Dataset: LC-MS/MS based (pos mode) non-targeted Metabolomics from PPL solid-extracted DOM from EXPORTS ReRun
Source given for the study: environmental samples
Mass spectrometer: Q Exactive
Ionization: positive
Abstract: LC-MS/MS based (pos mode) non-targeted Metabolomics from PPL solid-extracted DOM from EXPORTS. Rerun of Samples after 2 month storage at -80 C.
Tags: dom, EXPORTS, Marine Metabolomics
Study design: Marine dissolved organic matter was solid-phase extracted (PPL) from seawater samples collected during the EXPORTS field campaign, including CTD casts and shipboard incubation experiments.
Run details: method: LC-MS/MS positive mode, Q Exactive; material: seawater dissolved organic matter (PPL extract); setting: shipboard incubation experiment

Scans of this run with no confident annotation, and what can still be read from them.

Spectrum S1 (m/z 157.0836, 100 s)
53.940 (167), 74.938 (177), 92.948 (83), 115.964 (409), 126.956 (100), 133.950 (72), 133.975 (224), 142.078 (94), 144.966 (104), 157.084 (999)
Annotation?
Unknown.

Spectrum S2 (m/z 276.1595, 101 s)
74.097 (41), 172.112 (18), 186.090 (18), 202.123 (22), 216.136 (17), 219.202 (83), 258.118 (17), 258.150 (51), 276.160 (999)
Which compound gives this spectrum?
Tentative composition C16H22NO3+.

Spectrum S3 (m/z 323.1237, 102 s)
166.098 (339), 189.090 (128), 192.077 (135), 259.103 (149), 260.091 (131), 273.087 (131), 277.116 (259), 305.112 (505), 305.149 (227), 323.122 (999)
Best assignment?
Low-mass fragments fit 166.098 C8H12N3O+.

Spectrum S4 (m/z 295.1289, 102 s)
138.091 (93, C8H12NO+), 161.060 (83, C10H9O2+), 175.075 (85, C11H11O2+), 203.070 (100, C12H11O3+ (loss of C2H8N2O2)), 218.803 (222), 231.112 (120), 249.123 (108), 277.080 (116), 277.118 (403), 295.129 (999, C14H19N2O5+ (precursor))
Which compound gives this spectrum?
Ion formula C14H19N2O5+; adduct and structure open. Confidence 1.00.

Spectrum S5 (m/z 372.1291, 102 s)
57.071 (93, C4H9+), 66.018 (53), 74.097 (999, C4H12N+), 91.058 (79), 137.060 (74, C8H9O2+), 154.051 (62), 245.082 (58, C14H13O4+), 262.070 (58), 308.074 (82), 354.119 (69, C16H20NO8+ (loss of H2O))
Identity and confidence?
Ion C16H22NO9+, likely [M+H]+ of C16H21NO9; structure open. This scan alone may not settle the call. Confidence 0.77.

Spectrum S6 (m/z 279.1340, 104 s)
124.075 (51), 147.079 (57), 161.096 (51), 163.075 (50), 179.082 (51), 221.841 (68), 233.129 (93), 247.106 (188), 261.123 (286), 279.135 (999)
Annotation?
Tentative composition C14H19N2O4+.

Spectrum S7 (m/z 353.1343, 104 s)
74.097 (999, C4H12N+), 187.075 (253), 289.116 (305, C12H19NO7+•), 290.101 (321), 307.086 (281), 307.128 (446), 317.111 (392), 335.084 (279), 335.122 (944), 353.131 (847, C16H21N2O7+ (precursor))
Annotation?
Tentative composition C16H21N2O7+. Confidence 0.56.

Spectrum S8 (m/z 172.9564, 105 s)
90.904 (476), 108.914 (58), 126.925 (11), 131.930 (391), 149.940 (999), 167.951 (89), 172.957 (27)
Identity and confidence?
Likely inorganic or metal-containing ion. Confidence 0.80.

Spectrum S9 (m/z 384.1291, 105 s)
57.071 (98, C4H9+), 74.097 (999, C4H12N+), 140.071 (61, C7H10NO2+), 145.064 (68, C10H9O+), 159.080 (60, C11H11O+), 276.122 (63), 320.115 (89), 348.110 (87, C17H18NO7+ (loss of 2 H2O)), 349.088 (81), 366.115 (105)
Annotation?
Tentative composition C17H22NO9+. This scan alone may not settle the call. Confidence 0.84.

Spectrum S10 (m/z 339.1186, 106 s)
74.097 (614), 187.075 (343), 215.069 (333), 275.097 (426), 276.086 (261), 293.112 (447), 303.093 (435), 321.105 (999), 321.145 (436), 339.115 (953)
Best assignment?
Tentative composition C15H19N2O7+.

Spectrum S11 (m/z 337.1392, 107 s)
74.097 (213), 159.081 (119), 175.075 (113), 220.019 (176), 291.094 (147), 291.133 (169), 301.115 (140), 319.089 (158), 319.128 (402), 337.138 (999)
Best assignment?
Low-mass fragments fit 74.097 C4H12N+.

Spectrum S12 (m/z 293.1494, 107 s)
105.070 (42, C8H9+), 136.076 (41, C8H10NO+), 159.080 (56, C11H11O+), 173.095 (43), 177.090 (35), 247.104 (58), 249.122 (35), 275.102 (105), 275.139 (120, C15H19N2O3+ (loss of H2O)), 293.150 (999, C15H21N2O4+ (precursor))
What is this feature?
Tentative composition C15H21N2O4+. Confidence 0.63.

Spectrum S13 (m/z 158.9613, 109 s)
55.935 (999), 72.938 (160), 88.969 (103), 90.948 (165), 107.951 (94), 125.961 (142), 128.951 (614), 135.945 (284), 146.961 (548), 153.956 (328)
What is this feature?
Likely inorganic or metal-containing ion. Confidence 0.80.

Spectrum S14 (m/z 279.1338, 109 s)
124.076 (63, C7H10NO+), 158.081 (49, C7H12NO3+), 159.082 (77), 233.128 (75), 235.145 (48, C13H19N2O2+ (loss of CO2)), 247.108 (43, C13H15N2O3+ (loss of CH4O)), 261.085 (59), 261.123 (197), 262.107 (45), 279.134 (999, C14H19N2O4+ (precursor))
Which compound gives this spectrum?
Tentative composition C14H19N2O4+. Confidence 0.80.

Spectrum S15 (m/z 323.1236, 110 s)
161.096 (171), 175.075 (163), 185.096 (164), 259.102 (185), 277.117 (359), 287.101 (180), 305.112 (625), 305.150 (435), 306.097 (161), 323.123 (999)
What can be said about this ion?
No annotation.

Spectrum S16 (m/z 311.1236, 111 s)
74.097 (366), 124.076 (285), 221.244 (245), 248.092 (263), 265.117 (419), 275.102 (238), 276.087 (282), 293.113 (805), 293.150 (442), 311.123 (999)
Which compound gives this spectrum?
Neutral losses: H2O to 293.113, H2O + NH3 to 276.087. Low-mass fragments fit 124.076 C7H10NO+, 74.097 C4H12N+.

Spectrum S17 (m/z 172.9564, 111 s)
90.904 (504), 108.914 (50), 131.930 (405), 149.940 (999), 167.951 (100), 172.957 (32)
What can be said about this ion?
Likely inorganic or metal-containing ion. Confidence 0.80.

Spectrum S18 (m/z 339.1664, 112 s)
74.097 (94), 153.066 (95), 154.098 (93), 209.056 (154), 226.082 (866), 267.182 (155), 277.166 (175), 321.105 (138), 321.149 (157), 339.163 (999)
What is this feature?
Formula candidates: C15H23N4O5+, score 0.69. The first would be C15H22N4O5 as [M+H]+. If C15H23N4O5+: fragment formulas: 277.166 C14H21N4O2+, 267.182 C13H23N4O2+, 226.082 C9H12N3O4+, 209.056 C9H9N2O4+, 154.098 C7H12N3O+, 153.066 C7H9N2O2+, 74.097 C4H12N+.

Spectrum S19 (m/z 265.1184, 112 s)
177.055 (124, C10H9O3+ (loss of C3H8N2O)), 191.070 (116, C11H11O3+ (loss of C2H6N2O)), 205.049 (114), 219.065 (113, C12H11O4+ (loss of CH6N2)), 219.112 (143), 219.761 (131), 233.128 (150), 247.108 (363, C13H15N2O3+ (loss of H2O)), 247.143 (301), 265.118 (999, C13H17N2O4+ (precursor))
Identity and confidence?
Ion C13H17N2O4+, likely [M+H]+ of C13H16N2O4; structure open. Confidence 0.83.
Possible structures for C13H16N2O4 [M+H]+ (probability): COc1ccc(C2=NNC(=O)CC2CO)cc1OC 0.10 | none of these 0.90

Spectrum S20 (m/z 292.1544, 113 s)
74.097 (50, C4H12N+), 204.068 (31), 204.103 (32, C12H14NO2+ (loss of C4H8O2)), 218.082 (41, C12H12NO3+ (loss of C4H10O)), 248.166 (31, C15H22NO2+ (loss of CO2)), 264.124 (31, C14H18NO4+ (loss of C2H4)), 274.108 (78), 274.144 (80, C16H20NO3+ (loss of H2O)), 274.178 (52), 292.155 (999, C16H22NO4+ (precursor))
Annotation?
Ion C16H22NO4+, likely [M+H]+ of C16H21NO4; structure open. Confidence 0.72.
Possible structures for C16H21NO4 [M+H]+ (probability): Edulinine, COc1c(CC(O)C(C)(C)O)c(=O)n(C)c2ccccc12 0.25 | Cc1cc(C(=O)O)cc2c(CCCO)c(C)n(CCO)c12 0.04 | none of these 0.71

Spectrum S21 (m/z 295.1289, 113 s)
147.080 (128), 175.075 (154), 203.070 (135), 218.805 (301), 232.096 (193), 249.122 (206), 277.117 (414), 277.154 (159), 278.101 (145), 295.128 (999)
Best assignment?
Tentative composition C14H19N2O5+.

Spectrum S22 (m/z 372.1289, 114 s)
57.071 (67, C4H9+), 74.097 (999, C4H12N+), 220.099 (47), 222.096 (104), 262.109 (49, C14H16NO4+), 263.092 (61, C14H15O5+), 291.090 (48), 301.108 (45), 308.113 (44, C15H18NO6+ (loss of CH2O2 + H2O)), 337.090 (47)
What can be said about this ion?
Ion C16H22NO9+, likely [M+H]+ of C16H21NO9; structure open. This scan alone may not settle the call. Confidence 0.77.

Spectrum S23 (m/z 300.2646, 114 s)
57.070 (17), 74.097 (143, C4H12N+), 79.055 (11), 96.081 (95, C6H10N+), 113.107 (17), 114.092 (79, C6H12NO+), 209.165 (170), 227.175 (999, C12H23N2O2+ (loss of C4H11N))
What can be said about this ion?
Tentative composition C16H34N3O2+. Confidence 0.67.

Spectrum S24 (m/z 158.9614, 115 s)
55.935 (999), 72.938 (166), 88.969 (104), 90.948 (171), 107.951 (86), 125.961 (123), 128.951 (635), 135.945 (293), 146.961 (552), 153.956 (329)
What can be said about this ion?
Likely inorganic or metal-containing ion. Confidence 0.80.

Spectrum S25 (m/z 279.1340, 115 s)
147.080 (58, C10H11O+), 159.080 (78, C11H11O+), 215.071 (60, C13H11O3+ (loss of CH8N2O)), 216.102 (60, C13H14NO2+ (loss of CH5NO2)), 218.830 (125), 229.098 (60, C13H13N2O2+ (loss of CH6O2)), 235.143 (69), 247.107 (118, C13H15N2O3+ (loss of CH4O)), 261.123 (365), 279.134 (999, C14H19N2O4+ (precursor))
Identity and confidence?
Ion formula C14H19N2O4+; adduct and structure open. Confidence 0.95.

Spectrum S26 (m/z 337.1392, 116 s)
74.097 (258, C4H12N+), 203.070 (117, C12H11O3+), 219.009 (275), 273.077 (137, C15H13O5+ (loss of CH8N2O)), 291.092 (139), 291.133 (218), 293.149 (121), 319.090 (192), 319.129 (502, C16H19N2O5+ (loss of H2O)), 337.138 (999, C16H21N2O6+ (precursor))
Annotation?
Tentative composition C16H21N2O6+. Confidence 0.60.

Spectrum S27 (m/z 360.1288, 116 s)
57.071 (108, C4H9+), 74.097 (999), 147.080 (68, C10H11O+), 155.925 (53), 217.086 (59, C13H13O3+), 233.203 (54), 261.079 (56), 279.086 (87), 307.080 (72), 325.090 (79)
Annotation?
Tentative composition C15H22NO9+. Confidence 0.80.

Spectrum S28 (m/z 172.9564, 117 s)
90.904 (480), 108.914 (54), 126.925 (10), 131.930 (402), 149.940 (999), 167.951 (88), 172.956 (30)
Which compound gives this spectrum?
Likely inorganic or metal-containing ion. Confidence 0.80.

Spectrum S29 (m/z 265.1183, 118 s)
119.086 (109, C9H11+), 147.080 (101, C10H11O+), 177.090 (93), 219.114 (182, C12H15N2O2+ (loss of CH2O2)), 220.096 (115), 229.097 (407, C13H13N2O2+ (loss of 2 H2O)), 229.134 (95), 247.107 (583), 247.143 (457), 265.118 (999, C13H17N2O4+ (precursor))
Identity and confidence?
Ion formula C13H17N2O4+; adduct and structure open. Confidence 0.99.

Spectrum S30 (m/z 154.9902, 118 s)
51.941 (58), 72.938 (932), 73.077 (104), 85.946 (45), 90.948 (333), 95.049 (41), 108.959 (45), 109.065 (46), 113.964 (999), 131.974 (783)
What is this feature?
Likely inorganic or metal-containing ion. Confidence 0.80.

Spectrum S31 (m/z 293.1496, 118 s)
131.086 (46, C10H11+), 159.081 (49, C11H11O+), 220.942 (56), 231.149 (95, C14H19N2O+ (loss of CH2O3)), 247.145 (58, C14H19N2O2+ (loss of CH2O2)), 248.092 (41, C13H14NO4+ (loss of C2H7N)), 261.122 (45), 275.101 (99), 275.139 (216, C15H19N2O3+ (loss of H2O)), 293.150 (999, C15H21N2O4+ (precursor))
Identity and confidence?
Tentative composition C15H21N2O4+. Confidence 0.79.

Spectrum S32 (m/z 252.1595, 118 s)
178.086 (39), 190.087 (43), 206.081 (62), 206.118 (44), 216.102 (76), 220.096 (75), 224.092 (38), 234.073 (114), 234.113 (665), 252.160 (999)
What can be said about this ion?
Tentative composition C14H22NO3+. This scan alone may not settle the call.

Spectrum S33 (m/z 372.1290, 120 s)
57.071 (108, C4H9+), 74.097 (999), 175.074 (46), 204.101 (41), 219.101 (51, C13H15O3+), 290.103 (60, C15H16NO5+ (loss of CH6O4)), 291.085 (74), 308.112 (82), 319.081 (50), 336.108 (92, C16H18NO7+ (loss of 2 H2O))
Annotation?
Tentative composition C16H22NO9+. This scan alone may not settle the call. Confidence 0.90.

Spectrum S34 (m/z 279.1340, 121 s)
122.060 (84, C7H8NO+), 124.076 (113, C7H10NO+), 137.096 (99, C9H13O+), 159.080 (79, C11H11O+), 218.826 (185), 233.129 (89, C13H17N2O2+ (loss of CH2O2)), 261.088 (78), 261.123 (277), 261.160 (85), 279.135 (999, C14H19N2O4+ (precursor))
Annotation?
Tentative composition C14H19N2O4+. Confidence 0.60.
